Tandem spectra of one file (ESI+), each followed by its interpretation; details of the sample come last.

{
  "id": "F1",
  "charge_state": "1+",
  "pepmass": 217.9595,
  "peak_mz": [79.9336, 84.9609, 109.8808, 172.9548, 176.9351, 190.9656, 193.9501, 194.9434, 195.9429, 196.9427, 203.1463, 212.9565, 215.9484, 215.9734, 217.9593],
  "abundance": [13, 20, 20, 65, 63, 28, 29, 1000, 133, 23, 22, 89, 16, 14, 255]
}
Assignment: Reads as inorganic or metal-containing ion. (p = 0.80). Retention 1.6 min.

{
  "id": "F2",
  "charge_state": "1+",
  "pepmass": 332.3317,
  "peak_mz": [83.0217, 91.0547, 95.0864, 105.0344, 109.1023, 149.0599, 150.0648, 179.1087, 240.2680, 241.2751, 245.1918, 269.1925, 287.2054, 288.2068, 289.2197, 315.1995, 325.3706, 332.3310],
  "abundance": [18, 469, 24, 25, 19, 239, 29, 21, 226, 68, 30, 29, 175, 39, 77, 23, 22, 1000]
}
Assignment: Tentative composition C23H42N+. This scan alone may not settle the call. Retention 5.1 min.

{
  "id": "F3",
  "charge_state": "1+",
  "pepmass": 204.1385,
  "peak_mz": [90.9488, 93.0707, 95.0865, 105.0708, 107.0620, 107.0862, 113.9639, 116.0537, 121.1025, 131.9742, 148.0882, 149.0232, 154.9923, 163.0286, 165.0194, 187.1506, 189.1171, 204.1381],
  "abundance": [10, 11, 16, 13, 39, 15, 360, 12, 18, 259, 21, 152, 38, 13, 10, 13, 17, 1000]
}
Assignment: Tentative composition C13H18NO+. The call may need more than this one scan. Retention 5.2 min.

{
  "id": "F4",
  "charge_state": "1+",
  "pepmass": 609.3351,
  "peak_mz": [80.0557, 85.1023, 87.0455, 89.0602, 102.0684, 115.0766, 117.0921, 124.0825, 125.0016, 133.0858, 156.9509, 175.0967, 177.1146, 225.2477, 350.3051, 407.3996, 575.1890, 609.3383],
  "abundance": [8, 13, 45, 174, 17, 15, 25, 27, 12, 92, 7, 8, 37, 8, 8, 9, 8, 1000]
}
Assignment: Fragments with one fitting formula: 117.0921 C6H13O2+, 115.0766 C6H11O2+, 89.0602 C4H9O2+. Possible markers: 89.0602 (polyethylene glycol unit). Retention 5.5 min.

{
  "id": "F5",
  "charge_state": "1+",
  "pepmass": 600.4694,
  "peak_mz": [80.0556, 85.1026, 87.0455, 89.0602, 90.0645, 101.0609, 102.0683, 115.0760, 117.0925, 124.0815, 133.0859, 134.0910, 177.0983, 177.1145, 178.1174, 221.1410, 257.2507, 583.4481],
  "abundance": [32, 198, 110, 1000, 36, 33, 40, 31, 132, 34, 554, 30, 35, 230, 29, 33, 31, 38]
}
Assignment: Ion C30H66NO10+, likely [M+NH4]+ of C30H62O10; structure open. Likely class: Organooxygen compounds. This scan alone may not settle the call. (p = 0.91). Retention 5.5 min.
Candidates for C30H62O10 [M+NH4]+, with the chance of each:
  CCCCCCCCCCOCC(C)OCC(C)OCCOCCOCCOCCOCCOCCOCCO (46%)
  Polidocanol, CCCCCCCCCCCCOCCOCCOCCOCCOCCOCCOCCOCCOCCO (3%)
  none of these (51%)

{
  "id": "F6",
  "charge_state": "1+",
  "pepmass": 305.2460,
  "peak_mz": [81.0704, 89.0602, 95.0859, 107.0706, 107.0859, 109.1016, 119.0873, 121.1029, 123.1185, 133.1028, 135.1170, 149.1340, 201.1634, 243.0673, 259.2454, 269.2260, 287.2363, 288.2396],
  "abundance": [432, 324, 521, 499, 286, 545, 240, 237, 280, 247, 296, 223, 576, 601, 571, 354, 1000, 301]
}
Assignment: Mass differences fit H2O to 287.2363, 2 H2O to 269.2260. Fragments with one fitting formula: 109.1016 C8H13+, 95.0859 C7H11+, 81.0704 C6H9+. Retention 5.7 min.

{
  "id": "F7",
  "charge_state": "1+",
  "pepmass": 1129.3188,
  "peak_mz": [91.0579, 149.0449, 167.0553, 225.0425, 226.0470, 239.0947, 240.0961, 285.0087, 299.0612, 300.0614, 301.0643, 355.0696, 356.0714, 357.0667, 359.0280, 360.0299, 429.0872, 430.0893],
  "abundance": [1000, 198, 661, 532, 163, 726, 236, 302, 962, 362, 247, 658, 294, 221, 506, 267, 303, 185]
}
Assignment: Reads as siloxane background ion. (p = 0.95). Retention 6.3 min.

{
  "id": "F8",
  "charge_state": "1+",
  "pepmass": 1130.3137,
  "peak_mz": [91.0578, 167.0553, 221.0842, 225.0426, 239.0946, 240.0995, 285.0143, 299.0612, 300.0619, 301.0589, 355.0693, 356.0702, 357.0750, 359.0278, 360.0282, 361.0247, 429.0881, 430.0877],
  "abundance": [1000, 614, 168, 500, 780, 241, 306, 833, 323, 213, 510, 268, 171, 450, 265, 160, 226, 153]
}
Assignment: Reads as siloxane background ion. (p = 0.95). Retention 6.5 min.

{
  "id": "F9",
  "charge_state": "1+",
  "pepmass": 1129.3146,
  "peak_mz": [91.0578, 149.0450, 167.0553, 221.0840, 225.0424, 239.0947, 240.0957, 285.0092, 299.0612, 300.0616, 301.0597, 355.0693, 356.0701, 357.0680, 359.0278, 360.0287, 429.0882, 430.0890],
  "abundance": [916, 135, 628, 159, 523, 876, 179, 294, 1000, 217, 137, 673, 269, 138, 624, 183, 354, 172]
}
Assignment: Reads as siloxane background ion. (p = 0.95). Retention 6.9 min.

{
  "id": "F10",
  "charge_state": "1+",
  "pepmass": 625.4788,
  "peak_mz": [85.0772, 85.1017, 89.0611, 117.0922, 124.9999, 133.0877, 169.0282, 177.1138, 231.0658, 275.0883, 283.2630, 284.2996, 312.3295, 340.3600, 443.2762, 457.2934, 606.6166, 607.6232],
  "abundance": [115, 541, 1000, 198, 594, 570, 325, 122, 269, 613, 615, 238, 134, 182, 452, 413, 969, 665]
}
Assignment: Fragments with one fitting formula: 117.0922 C6H13O2+, 85.1017 C6H13+. Retention 6.9 min.

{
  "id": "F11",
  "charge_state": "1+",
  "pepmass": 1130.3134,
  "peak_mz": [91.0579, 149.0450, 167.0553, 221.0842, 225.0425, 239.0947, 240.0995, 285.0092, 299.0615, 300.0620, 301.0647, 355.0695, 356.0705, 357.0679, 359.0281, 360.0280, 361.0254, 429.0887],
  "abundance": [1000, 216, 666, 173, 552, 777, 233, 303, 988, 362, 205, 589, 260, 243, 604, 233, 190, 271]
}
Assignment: Reads as siloxane background ion. (p = 0.95). Retention 7.0 min.

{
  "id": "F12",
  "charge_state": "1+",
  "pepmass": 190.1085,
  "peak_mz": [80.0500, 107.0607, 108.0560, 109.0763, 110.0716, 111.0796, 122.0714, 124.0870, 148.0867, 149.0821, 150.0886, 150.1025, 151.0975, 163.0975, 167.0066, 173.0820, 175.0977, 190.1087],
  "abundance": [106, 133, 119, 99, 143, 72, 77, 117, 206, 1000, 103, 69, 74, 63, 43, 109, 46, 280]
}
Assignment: Mass differences fit NH3 to 173.0820. Ion formula C9H12N5+; adduct and structure open. This scan alone may not settle the call. (p = 0.97). Retention 7.2 min.

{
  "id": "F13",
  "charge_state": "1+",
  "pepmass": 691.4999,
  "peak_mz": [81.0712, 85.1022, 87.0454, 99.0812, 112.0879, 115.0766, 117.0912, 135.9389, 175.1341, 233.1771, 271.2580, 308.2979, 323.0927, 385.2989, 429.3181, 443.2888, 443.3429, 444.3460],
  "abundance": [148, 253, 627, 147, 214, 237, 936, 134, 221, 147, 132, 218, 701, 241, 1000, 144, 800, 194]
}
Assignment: Fragments with one fitting formula: 115.0766 C6H11O2+, 99.0812 C6H11O+, 85.1022 C6H13+. Retention 7.3 min.

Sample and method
Source: Homo sapiens
Instrument: Q Exactive
Preparation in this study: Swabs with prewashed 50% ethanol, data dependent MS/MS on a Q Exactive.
Material: skin or object surface swab
Extract: 50% ethanol swab
Dataset: MS Group 4 Person 4.1 through 4.4
